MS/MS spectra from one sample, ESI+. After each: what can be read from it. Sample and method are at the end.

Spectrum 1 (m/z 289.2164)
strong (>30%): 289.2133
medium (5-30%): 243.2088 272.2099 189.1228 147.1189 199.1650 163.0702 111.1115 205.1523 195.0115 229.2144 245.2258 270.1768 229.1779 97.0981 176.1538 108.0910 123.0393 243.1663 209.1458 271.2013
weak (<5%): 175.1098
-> Mass differences fit CO2 to 245.2258, CH2O2 to 243.2088. No formula scored well. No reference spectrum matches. Observed at 5.6 min.

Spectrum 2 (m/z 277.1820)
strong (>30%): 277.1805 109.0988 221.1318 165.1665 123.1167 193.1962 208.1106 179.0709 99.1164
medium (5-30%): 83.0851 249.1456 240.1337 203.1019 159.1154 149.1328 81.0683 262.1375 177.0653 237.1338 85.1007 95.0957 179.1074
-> By mass alone: 149.1328 C11H17+, 99.1164 C7H15+, 85.1007 C6H13+, 83.0851 C6H11+. No formula scored well. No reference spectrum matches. Observed at 5.6 min.

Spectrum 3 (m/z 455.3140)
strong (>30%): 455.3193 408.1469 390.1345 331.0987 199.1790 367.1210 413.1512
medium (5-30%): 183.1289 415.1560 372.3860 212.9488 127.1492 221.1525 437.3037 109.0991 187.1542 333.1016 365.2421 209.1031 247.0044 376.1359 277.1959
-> Mass differences fit H2O to 437.3037. By mass alone: 127.1492 C9H19+. No formula scored well. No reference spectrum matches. Observed at 5.7 min.

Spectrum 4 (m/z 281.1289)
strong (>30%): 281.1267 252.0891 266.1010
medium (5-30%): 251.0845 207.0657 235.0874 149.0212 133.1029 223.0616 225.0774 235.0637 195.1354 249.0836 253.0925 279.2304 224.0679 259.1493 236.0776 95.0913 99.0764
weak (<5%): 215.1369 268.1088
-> Ion C17H17N2O2+, likely [M+H]+ of C17H16N2O2; structure open. Likely class: Anthracenes. Estimated probability 0.84. Observed at 5.7 min.
Possible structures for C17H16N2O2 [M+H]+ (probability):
1-(ethylamino)-4-(methylamino)anthracene-9,10-dione, CCNc1ccc(NC)c2c1C(=O)c1ccccc1C2=O 48%
not listed 52%
Annotated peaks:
224.0679: C14H10NO2+ (C3H7N lost)
235.0874: C15H11N2O+ (C2H6O lost)
281.1267: precursor

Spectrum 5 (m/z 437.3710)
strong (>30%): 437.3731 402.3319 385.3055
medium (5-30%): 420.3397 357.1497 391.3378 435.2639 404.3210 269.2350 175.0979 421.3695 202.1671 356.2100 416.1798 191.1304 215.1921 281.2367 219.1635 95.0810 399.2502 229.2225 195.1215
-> Mass differences fit H2O + NH3 to 402.3319. No formula scored well. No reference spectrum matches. Observed at 5.9 min.

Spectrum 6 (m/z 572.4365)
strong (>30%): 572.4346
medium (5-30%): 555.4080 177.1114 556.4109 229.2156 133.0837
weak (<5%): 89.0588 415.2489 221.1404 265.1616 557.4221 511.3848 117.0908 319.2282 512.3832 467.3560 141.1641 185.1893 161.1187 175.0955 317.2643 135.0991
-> Tentative composition C28H62NO10+. Estimated probability 0.58. Observed at 6.0 min.
Possible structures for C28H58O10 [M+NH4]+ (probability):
CCCCCCCCCCOCCOCCOCCOCCOCCOCCOCCOCCOCCO 38%
not listed 62%
Annotated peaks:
89.0588: C4H9O2+
117.0908: C6H13O2+
141.1641: C10H21+
161.1187: C8H17O3+
175.0955: C8H15O4+
177.1114: C8H17O4+
185.1893: C12H25O+
229.2156: C14H29O2+
265.1616: C12H25O6+
415.2489: C18H39O10+
467.3560: C24H51O8+
511.3848: C26H55O9+ (C2H7NO lost)
512.3832: C25H54NO9+ (C3H8O lost)
555.4080: C28H59O10+ (NH3 lost)
572.4346: precursor

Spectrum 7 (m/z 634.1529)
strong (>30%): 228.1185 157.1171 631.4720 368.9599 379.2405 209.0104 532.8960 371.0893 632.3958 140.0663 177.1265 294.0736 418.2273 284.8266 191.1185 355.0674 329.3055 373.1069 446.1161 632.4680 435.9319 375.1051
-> Tentative composition C27H30NaO16+. What was isolated is the M+1 isotope of that ion. Observed at 8.3 min.

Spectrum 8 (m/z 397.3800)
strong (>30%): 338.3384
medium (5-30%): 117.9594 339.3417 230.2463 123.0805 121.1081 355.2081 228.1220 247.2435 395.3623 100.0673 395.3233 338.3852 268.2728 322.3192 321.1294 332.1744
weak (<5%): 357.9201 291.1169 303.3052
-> Candidate ion formulas, none certain: C24H49N2O2+ 0.11. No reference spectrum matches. Observed at 8.4 min.

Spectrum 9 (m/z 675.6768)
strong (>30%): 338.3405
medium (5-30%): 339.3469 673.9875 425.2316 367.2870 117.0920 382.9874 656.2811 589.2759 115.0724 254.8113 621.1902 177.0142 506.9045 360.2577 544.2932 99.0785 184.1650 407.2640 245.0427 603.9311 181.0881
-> Ion formula C44H87N2O2+; adduct and structure open. A better scan would help confirm this. Some main peaks are unassigned, so the spectrum may be mixed. Observed at 8.4 min.

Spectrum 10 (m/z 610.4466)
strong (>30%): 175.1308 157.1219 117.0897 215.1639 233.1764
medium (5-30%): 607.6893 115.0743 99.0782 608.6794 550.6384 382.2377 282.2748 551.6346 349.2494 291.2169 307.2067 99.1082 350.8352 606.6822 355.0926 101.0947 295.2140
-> Candidate ion formulas, none certain: C38H60NO5+ 0.33. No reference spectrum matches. Observed at 8.6 min.

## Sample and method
Sample origin: Homo sapiens
Acquired on: maXis
Preparation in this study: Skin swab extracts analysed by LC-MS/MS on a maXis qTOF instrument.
Material: skin swab extract
Data set: skin swabs
Keywords: skin swabs, lesions
